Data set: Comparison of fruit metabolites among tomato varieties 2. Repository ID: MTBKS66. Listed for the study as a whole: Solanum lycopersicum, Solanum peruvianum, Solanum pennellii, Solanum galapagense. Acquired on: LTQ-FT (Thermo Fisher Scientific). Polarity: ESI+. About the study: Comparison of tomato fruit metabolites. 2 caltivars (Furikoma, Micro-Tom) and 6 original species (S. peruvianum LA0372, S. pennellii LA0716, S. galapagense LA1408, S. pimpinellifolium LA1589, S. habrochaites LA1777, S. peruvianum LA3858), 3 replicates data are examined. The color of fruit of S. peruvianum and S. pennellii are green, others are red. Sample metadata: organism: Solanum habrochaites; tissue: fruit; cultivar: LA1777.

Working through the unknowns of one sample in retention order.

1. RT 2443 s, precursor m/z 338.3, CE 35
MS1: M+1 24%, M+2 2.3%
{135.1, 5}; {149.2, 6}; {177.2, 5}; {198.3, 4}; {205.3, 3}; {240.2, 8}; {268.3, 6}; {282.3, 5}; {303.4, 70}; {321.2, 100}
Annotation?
The ion is C22H44NO+. This scan alone may not settle the call.

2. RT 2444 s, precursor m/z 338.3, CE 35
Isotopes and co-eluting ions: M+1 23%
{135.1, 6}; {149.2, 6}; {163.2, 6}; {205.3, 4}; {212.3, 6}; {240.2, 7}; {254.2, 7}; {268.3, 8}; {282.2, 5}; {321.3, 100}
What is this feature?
The ion is C22H44NO+. This scan alone may not settle the call.

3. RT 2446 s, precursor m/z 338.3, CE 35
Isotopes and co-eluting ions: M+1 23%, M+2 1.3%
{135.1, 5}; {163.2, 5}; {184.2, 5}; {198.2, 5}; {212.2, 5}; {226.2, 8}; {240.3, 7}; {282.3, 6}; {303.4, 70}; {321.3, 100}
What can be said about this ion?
The ion is C22H44NO+. This scan alone may not settle the call.

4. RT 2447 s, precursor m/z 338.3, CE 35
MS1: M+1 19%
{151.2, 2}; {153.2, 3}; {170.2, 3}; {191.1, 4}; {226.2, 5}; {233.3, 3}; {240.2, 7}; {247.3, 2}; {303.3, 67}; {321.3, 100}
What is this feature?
The ion is C22H44NO+. This scan alone may not settle the call.

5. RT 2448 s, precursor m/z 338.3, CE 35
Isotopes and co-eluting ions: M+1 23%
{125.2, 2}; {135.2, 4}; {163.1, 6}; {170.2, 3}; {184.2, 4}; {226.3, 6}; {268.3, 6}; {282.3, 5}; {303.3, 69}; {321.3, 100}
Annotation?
The ion is C22H44NO+. This scan alone may not settle the call.

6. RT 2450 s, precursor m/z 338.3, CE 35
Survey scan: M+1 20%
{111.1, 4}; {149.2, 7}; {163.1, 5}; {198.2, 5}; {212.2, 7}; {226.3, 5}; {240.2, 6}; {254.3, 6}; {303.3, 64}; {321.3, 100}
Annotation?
The ion is C22H44NO+. This scan alone may not settle the call.

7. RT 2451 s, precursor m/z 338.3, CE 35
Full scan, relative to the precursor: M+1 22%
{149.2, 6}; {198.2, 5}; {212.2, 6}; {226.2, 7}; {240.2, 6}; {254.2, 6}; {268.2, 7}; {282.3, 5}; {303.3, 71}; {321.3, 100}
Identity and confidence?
The ion is C22H44NO+. This scan alone may not settle the call.

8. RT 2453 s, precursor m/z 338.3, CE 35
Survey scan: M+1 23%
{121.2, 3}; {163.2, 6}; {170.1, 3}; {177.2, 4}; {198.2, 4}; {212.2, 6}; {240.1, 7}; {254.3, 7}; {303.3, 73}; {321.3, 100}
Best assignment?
Ion formula probably C22H44NO+. This scan alone may not settle the call.

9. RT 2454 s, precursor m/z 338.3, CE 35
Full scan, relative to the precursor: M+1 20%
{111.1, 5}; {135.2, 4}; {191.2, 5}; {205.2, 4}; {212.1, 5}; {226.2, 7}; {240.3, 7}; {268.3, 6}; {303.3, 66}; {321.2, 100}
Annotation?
Ion formula probably C22H44NO+. This scan alone may not settle the call.

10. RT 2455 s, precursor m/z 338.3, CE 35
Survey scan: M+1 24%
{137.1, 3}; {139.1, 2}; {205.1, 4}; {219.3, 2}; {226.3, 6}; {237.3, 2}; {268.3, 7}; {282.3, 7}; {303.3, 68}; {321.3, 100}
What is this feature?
Ion formula probably C22H44NO+. This scan alone may not settle the call.

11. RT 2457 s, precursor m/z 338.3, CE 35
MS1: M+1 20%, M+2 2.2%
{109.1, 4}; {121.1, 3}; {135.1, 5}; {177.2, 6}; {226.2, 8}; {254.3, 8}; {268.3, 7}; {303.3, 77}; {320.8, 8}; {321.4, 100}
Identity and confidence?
Ion formula probably C22H44NO+. This scan alone may not settle the call.

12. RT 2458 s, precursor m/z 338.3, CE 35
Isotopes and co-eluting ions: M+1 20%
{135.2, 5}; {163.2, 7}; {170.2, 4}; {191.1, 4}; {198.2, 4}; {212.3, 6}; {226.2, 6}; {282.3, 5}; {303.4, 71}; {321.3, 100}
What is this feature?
Ion formula probably C22H44NO+. This scan alone may not settle the call.

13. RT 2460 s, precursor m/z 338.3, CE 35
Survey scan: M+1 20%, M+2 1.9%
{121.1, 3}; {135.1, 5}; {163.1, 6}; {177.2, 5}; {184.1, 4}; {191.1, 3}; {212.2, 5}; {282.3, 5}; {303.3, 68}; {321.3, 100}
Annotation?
The ion is C22H44NO+. This scan alone may not settle the call.

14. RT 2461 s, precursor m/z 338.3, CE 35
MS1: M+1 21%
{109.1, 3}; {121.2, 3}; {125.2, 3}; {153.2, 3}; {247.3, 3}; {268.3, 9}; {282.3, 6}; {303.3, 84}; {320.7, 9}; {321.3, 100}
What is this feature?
Ion formula probably C22H44NO+. This scan alone may not settle the call.

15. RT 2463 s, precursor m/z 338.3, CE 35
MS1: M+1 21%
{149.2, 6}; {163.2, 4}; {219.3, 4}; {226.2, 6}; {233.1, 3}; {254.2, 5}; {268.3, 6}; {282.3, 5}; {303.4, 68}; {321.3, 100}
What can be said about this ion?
Ion formula probably C22H44NO+. This scan alone may not settle the call.
